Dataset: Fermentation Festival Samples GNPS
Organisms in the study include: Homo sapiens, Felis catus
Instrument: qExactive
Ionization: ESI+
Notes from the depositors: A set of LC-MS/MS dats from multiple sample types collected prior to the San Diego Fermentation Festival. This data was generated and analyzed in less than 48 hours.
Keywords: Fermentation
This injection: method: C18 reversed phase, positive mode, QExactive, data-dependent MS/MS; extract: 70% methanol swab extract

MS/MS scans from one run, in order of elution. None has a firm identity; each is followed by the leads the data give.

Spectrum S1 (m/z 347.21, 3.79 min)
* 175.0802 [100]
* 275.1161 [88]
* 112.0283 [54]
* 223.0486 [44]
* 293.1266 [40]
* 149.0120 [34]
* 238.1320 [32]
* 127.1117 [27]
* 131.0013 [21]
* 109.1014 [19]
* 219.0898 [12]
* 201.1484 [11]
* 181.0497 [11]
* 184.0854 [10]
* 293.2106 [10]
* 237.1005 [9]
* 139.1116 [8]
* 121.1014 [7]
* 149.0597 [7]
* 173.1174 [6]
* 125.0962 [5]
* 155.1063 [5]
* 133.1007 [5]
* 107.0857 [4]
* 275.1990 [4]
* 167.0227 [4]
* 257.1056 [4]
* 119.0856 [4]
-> Small ions: 173.1174 C9H17O3+, 127.1117 C8H15O+, 125.0962 C8H13O+, 109.1014 C8H13+. No confident formula. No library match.

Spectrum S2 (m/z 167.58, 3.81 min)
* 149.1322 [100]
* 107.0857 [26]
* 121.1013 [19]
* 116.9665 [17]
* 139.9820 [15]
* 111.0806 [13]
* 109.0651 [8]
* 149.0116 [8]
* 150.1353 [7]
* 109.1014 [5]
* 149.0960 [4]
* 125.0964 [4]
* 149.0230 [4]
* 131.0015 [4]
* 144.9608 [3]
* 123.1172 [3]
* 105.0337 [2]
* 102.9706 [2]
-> No confident formula. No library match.

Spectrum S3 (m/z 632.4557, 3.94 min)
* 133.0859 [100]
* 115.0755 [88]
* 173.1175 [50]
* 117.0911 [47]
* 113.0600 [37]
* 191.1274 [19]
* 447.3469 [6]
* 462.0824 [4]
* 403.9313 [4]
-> Small ions: 173.1175 C9H17O3+, 133.0859 C6H13O3+, 117.0911 C6H13O2+, 115.0755 C6H11O2+, 113.0600 C6H9O2+. Often a marker: 133.0859 (polyethylene glycol unit); isomers are possible. No confident formula. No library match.
